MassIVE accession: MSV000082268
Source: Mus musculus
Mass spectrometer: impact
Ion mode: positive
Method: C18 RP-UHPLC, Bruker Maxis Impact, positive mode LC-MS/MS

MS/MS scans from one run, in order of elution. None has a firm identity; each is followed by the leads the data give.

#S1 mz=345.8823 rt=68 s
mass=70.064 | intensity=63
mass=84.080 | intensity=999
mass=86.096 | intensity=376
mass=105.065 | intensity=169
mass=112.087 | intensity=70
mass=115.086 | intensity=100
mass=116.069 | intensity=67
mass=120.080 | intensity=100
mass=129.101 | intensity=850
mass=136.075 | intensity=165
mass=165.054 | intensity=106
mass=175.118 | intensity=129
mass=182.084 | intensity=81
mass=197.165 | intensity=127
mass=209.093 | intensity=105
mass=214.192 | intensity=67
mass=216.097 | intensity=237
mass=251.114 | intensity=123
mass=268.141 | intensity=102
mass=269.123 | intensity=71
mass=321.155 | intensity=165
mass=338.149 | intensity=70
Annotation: Low-mass fragments fit 115.086 C5H11N2O+, 105.065 C3H9N2O2+, 86.096 C5H12N+, 84.080 C5H10N+, 70.064 C4H8N+. No formula scored well. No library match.

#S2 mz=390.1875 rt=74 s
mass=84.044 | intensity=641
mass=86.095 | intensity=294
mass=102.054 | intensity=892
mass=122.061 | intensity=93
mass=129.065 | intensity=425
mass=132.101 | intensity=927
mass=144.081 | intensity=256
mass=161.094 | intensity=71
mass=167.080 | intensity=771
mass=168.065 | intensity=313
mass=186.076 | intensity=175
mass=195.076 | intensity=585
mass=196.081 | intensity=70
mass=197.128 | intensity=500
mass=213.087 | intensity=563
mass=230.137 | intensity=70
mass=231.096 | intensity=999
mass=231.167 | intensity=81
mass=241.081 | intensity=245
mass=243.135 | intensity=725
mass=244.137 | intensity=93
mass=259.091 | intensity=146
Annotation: [M+H]+ of C16H27N3O8; a weak lead is Glu-Glu-Ile, CCC(C)C(NC(=O)C(CCC(=O)O)NC(=O)C(N)CCC(=O)O)C(=O)O or something close to it.
Structure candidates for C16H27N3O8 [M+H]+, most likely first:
Glu-Glu-Leu, CC(C)CC(NC(=O)C(CCC(=O)O)NC(=O)C(N)CCC(=O)O)C(=O)O 30%
Glu-Glu-Ile, CCC(C)C(NC(=O)C(CCC(=O)O)NC(=O)C(N)CCC(=O)O)C(=O)O 8%
none of these 62%
Peak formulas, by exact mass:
84.044 C4H6NO+
86.095 C5H12N+
102.054 C4H8NO2+
129.065 C5H9N2O2+
132.101 C6H14NO2+
144.081 C10H10N+
167.080 C8H11N2O2+
168.065 C8H10NO3+
186.076 C8H12NO4+
195.076 C9H11N2O3+
197.128 C10H17N2O2+
213.087 C9H13N2O4+
230.137 C11H20NO4+
231.096 C9H15N2O5+
241.081 C10H13N2O5+
243.135 C14H17N3O+•
259.091 C10H15N2O6+

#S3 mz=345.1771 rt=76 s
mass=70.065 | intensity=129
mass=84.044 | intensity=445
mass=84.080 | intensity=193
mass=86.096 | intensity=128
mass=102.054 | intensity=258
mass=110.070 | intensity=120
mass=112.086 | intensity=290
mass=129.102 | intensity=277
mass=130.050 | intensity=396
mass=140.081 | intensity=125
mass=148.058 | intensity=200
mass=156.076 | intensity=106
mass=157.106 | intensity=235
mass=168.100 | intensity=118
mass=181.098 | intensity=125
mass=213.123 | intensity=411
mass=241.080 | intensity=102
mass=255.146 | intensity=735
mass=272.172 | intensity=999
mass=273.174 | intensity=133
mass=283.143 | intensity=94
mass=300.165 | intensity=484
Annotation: Low-mass fragments fit 130.050 C5H8NO3+, 102.054 C4H8NO2+, 86.096 C5H12N+, 84.080 C5H10N+, 84.044 C4H6NO+, 70.065 C4H8N+. No formula scored well. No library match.

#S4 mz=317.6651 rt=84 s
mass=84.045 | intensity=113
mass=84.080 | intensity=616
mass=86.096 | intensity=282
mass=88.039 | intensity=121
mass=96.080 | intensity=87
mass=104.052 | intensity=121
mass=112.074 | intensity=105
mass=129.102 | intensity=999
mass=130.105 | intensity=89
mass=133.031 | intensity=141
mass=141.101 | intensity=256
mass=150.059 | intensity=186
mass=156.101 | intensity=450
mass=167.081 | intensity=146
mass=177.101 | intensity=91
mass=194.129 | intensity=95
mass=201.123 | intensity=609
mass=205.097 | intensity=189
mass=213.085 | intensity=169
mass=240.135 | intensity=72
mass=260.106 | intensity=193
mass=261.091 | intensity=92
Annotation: Low-mass fragments fit 96.080 C6H10N+, 88.039 C3H6NO2+, 86.096 C5H12N+, 84.080 C5H10N+, 84.045 C4H6NO+. No formula scored well. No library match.

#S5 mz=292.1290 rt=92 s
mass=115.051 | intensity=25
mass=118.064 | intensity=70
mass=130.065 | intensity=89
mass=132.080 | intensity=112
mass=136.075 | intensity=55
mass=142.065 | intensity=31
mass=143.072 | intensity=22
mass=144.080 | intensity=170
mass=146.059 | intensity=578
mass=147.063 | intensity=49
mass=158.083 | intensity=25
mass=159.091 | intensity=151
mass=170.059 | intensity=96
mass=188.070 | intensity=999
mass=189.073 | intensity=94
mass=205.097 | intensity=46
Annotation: [M+H]+ of C14H17N3O4; a weak lead is NC(CO)C(=O)NC(Cc1c[nH]c2ccccc12)C(=O)O or something close to it.
Structure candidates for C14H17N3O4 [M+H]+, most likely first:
NC(CO)C(=O)NC(Cc1c[nH]c2ccccc12)C(=O)O 68%
none of these 32%
Peak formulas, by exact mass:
118.064 C8H8N+
130.065 C9H8N+
132.080 C9H10N+
136.075 C8H10NO+
144.080 C10H10N+
146.059 C9H8NO+
159.091 C10H11N2+
170.059 C11H8NO+
188.070 C11H10NO2+
205.097 C11H13N2O2+ (loss of C3H5NO2)

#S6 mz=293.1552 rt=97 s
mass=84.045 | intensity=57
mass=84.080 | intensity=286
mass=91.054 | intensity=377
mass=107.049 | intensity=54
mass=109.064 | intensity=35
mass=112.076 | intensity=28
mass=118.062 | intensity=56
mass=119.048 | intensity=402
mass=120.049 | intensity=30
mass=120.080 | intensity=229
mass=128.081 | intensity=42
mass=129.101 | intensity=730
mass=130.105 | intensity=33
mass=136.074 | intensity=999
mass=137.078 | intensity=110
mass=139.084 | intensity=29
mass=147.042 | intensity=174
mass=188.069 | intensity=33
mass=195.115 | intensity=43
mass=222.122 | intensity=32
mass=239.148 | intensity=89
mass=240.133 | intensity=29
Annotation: Low-mass fragments fit 91.054 C7H7+, 84.080 C5H10N+, 84.045 C4H6NO+. No formula scored well. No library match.

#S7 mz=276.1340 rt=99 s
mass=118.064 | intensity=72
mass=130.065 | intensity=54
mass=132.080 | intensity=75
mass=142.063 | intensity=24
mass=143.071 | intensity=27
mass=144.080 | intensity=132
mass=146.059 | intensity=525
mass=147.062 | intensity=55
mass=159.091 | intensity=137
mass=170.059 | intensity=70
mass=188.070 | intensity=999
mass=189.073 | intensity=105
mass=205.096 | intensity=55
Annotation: Likely Alanyl-tryptophan, CC(N)C(=O)NC(Cc1c[nH]c2ccccc12)C(=O)O or a close isomer (C14H17N3O3, [M+H]+).
Structure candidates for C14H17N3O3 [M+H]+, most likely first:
Alanyl-tryptophan, CC(N)C(=O)NC(Cc1c[nH]c2ccccc12)C(=O)O 71%
none of these 29%
Peak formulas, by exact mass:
118.064 C8H8N+
130.065 C9H8N+
132.080 C9H10N+
144.080 C10H10N+
146.059 C9H8NO+
159.091 C10H11N2+
170.059 C11H8NO+
188.070 C11H10NO2+ (loss of C3H8N2O)
205.096 C11H13N2O2+ (loss of C3H5NO)

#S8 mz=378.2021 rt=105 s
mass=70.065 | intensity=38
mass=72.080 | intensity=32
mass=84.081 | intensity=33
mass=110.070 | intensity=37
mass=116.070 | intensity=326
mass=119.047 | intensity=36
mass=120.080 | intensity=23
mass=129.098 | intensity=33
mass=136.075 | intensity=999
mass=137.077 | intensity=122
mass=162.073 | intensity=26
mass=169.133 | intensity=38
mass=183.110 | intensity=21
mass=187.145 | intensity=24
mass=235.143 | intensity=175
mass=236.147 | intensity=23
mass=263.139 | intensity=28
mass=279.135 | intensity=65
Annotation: Likely Tyr-Val-Pro, CC(C)C(NC(=O)C(N)Cc1ccc(O)cc1)C(=O)N1CCCC1C(=O)O or a close isomer (C19H27N3O5, [M+H]+).
Structure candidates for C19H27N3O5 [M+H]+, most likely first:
Tyr-Val-Pro, CC(C)C(NC(=O)C(N)Cc1ccc(O)cc1)C(=O)N1CCCC1C(=O)O 77%
none of these 23%
Peak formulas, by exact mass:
116.070 C5H10NO2+
136.075 C8H10NO+
235.143 C13H19N2O2+

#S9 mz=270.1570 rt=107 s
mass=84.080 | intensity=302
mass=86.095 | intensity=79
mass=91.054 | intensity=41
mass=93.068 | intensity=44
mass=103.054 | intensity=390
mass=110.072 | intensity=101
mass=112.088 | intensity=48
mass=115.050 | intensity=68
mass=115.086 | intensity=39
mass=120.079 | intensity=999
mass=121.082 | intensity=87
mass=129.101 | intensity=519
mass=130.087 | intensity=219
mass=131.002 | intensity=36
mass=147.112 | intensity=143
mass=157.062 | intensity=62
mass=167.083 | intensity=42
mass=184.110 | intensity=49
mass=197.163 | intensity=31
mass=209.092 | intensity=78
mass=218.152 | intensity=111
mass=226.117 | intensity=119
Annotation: Low-mass fragments fit 103.054 C8H7+, 86.095 C5H12N+, 84.080 C5H10N+. No formula scored well. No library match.

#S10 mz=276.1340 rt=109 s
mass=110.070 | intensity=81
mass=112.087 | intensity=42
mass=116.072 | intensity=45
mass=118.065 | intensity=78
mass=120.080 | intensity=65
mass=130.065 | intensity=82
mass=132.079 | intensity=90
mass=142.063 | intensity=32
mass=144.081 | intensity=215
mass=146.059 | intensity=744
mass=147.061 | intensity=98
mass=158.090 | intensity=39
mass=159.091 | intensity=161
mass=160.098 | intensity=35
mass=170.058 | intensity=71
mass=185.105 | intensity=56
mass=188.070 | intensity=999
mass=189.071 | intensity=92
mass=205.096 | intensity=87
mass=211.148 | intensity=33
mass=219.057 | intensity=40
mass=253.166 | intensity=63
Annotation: Likely Alanyl-tryptophan, CC(N)C(=O)NC(Cc1c[nH]c2ccccc12)C(=O)O or a close isomer (C14H17N3O3, [M+H]+).
Structure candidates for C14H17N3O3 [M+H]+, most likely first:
Alanyl-tryptophan, CC(N)C(=O)NC(Cc1c[nH]c2ccccc12)C(=O)O 71%
none of these 29%
Peak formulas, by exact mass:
110.070 C5H8N3+
118.065 C8H8N+
130.065 C9H8N+
132.079 C9H10N+
144.081 C10H10N+
146.059 C9H8NO+
159.091 C10H11N2+
170.058 C11H8NO+
188.070 C11H10NO2+ (loss of C3H8N2O)
205.096 C11H13N2O2+ (loss of C3H5NO)

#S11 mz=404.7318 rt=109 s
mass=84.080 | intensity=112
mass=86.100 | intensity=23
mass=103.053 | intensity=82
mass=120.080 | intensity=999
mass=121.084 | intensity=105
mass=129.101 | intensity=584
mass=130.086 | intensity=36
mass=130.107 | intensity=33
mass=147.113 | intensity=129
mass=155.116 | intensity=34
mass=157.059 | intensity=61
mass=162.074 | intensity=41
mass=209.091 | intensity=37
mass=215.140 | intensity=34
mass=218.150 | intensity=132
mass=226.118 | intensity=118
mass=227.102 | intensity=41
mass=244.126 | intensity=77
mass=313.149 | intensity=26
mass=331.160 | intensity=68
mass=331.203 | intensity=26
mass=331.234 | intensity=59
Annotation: Low-mass fragments fit 84.080 C5H10N+. No formula scored well. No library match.

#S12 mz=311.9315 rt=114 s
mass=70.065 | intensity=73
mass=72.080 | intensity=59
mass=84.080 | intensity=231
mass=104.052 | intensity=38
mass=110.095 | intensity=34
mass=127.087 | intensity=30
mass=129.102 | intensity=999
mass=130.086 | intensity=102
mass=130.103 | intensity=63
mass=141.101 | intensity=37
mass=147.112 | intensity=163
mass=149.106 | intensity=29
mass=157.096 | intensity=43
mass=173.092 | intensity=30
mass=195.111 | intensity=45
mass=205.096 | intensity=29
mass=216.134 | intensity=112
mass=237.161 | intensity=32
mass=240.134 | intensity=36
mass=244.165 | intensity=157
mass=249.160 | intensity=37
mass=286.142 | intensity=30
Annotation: Low-mass fragments fit 84.080 C5H10N+, 72.080 C4H10N+, 70.065 C4H8N+. No formula scored well. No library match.

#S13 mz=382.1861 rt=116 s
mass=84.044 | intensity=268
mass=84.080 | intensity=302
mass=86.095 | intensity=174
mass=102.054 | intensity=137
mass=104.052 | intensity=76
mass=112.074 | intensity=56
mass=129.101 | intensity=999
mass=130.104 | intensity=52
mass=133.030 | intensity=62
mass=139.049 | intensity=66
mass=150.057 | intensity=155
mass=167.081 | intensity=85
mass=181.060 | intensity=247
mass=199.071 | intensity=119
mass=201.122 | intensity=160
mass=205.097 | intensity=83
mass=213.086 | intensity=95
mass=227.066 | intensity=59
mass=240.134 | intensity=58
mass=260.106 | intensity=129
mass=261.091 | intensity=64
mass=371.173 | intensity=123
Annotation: Low-mass fragments fit 139.049 C6H7N2O2+, 102.054 C4H8NO2+, 86.095 C5H12N+, 84.080 C5H10N+, 84.044 C4H6NO+. No formula scored well. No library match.

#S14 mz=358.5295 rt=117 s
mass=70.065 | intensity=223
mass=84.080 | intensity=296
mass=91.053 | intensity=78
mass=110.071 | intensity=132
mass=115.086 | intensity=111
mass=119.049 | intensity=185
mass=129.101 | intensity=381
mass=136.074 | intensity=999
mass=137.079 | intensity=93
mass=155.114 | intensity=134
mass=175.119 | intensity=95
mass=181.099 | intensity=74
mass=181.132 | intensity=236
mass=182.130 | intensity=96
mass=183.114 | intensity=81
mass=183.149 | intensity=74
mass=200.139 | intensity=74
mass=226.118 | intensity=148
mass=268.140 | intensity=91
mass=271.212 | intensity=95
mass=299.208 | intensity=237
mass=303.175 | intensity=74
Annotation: Low-mass fragments fit 115.086 C5H11N2O+, 84.080 C5H10N+, 70.065 C4H8N+. No formula scored well. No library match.

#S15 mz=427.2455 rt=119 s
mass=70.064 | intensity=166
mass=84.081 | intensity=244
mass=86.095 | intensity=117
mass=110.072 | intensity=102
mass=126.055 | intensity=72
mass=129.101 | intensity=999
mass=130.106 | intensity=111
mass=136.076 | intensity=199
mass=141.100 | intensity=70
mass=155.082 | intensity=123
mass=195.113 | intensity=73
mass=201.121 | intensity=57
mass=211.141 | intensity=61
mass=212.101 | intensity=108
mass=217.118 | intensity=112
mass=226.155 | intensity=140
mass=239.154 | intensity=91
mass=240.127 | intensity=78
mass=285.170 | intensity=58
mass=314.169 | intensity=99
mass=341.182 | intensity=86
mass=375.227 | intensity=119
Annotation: Low-mass fragments fit 86.095 C5H12N+, 84.081 C5H10N+, 70.064 C4H8N+. No formula scored well. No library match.

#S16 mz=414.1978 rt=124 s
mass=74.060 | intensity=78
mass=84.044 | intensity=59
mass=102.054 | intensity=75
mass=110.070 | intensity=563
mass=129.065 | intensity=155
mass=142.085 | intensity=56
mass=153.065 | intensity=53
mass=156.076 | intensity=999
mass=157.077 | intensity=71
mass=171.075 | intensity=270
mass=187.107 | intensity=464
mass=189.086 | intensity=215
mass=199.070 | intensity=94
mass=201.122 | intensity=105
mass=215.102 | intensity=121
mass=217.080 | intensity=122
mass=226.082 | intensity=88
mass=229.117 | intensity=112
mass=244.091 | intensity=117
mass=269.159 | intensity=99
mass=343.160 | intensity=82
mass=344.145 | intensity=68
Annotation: Low-mass fragments fit 129.065 C5H9N2O2+, 102.054 C4H8NO2+, 84.044 C4H6NO+, 74.060 C3H8NO+. No formula scored well. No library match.

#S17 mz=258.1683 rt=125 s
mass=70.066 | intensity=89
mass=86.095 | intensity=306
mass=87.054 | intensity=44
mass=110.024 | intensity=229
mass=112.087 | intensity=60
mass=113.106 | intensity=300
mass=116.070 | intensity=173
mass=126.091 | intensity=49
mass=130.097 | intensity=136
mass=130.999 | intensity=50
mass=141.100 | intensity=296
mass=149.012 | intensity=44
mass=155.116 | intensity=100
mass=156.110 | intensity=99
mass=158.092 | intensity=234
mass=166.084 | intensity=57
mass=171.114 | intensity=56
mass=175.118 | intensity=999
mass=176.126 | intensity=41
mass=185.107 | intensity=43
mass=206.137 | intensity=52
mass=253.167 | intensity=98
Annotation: Best ion formula, uncertain: C13H24NO4+. This spectrum alone may not be enough to confirm it.
Structure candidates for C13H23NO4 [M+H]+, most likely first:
4-oxo-4-(2,2,6,6-tetramethylpiperidin-4-yl)oxybutanoic acid, CC1(C)CC(OC(=O)CCC(=O)O)CC(C)(C)N1 26%
none of these 74%
Peak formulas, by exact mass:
70.066 C4H8N+
86.095 C5H12N+
110.024 C5H4NO2+
116.070 C5H10NO2+
126.091 C7H12NO+
176.126 C8H18NO3+ (loss of C5H6O)
206.137 C9H20NO4+ (loss of C4H4)

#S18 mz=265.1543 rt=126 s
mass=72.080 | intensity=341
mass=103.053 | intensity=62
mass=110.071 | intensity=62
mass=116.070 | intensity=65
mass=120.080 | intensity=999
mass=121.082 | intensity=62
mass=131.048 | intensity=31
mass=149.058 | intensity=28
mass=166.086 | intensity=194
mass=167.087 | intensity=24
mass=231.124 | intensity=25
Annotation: Ion C14H21N2O3+, likely [M+H]+ of C14H20N2O3; structure open. Class: Carboxylic acids and derivatives.
Structure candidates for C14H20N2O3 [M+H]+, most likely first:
Valylphenylalanine, CC(C)C(N)C(=O)NC(Cc1ccccc1)C(=O)O 10%
none of these 90%
Peak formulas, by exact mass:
72.080 C4H10N+
103.053 C8H7+
116.070 C5H10NO2+
166.086 C9H12NO2+ (loss of C5H9NO)

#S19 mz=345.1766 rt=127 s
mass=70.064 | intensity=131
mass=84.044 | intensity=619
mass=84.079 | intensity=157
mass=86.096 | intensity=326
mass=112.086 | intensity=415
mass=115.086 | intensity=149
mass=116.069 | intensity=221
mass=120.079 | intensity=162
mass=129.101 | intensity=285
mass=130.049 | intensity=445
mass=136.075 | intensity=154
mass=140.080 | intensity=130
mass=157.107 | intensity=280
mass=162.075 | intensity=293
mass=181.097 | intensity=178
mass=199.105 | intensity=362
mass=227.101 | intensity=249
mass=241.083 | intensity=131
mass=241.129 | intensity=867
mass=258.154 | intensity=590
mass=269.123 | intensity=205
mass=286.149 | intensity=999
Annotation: Best ion formula, uncertain: C14H25N4O6+. This spectrum alone may not be enough to confirm it.
Peak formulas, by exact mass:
70.064 C4H8N+
84.044 C4H6NO+
84.079 C5H10N+
86.096 C5H12N+
112.086 C5H10N3+
115.086 C5H11N2O+
130.049 C5H8NO3+
136.075 C8H10NO+
140.080 C6H10N3O+
157.107 C6H13N4O+
162.075 C6H12NO4+
181.097 C9H13N2O2+
199.105 C9H15N2O3+
227.101 C10H15N2O4+
241.083 C13H11N3O2+•
241.129 C10H17N4O3+
269.123 C11H17N4O4+ (loss of C3H8O2)
286.149 C13H22N2O5+•

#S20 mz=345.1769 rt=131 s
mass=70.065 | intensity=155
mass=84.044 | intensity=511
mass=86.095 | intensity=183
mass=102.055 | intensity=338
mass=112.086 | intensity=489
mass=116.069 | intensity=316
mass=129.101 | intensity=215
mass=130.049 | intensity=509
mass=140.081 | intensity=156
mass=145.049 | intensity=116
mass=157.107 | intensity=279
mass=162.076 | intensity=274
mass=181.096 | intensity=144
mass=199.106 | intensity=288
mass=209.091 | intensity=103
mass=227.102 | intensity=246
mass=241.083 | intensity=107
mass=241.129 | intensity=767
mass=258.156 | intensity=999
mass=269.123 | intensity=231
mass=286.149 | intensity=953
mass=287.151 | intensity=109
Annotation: Best ion formula, uncertain: C14H25N4O6+. This spectrum alone may not be enough to confirm it.
Peak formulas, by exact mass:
70.065 C4H8N+
84.044 C4H6NO+
86.095 C5H12N+
102.055 C4H8NO2+
112.086 C5H10N3+
116.069 C5H10NO2+
130.049 C5H8NO3+
140.081 C6H10N3O+
157.107 C6H13N4O+
162.076 C6H12NO4+
181.096 C9H13N2O2+
199.106 C9H15N2O3+
209.091 C10H13N2O3+
227.102 C10H15N2O4+
241.083 C13H11N3O2+•
241.129 C10H17N4O3+
269.123 C11H17N4O4+ (loss of C3H8O2)
286.149 C13H22N2O5+•

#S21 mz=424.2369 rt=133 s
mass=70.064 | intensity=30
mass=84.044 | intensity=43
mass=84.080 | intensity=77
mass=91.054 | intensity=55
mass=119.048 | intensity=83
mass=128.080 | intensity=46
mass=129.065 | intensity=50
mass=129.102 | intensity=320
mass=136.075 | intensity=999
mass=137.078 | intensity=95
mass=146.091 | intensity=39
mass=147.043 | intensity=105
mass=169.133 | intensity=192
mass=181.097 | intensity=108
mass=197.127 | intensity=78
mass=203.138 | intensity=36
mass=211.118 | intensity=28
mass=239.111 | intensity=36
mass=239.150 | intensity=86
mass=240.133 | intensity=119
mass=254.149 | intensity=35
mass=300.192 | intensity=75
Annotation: Low-mass fragments fit 91.054 C7H7+, 84.080 C5H10N+. No formula scored well. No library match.

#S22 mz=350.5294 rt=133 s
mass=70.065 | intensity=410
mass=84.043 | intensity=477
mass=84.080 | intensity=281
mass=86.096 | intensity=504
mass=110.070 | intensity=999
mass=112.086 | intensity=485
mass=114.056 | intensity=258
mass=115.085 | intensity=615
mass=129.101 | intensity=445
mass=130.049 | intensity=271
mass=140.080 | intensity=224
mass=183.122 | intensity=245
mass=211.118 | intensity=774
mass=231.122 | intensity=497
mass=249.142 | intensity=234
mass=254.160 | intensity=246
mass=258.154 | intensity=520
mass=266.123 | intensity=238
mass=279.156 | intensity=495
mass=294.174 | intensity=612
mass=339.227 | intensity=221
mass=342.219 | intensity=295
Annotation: Low-mass fragments fit 130.049 C5H8NO3+, 115.085 C5H11N2O+, 110.070 C5H8N3+, 86.096 C5H12N+, 84.080 C5H10N+, 70.065 C4H8N+. No formula scored well. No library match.
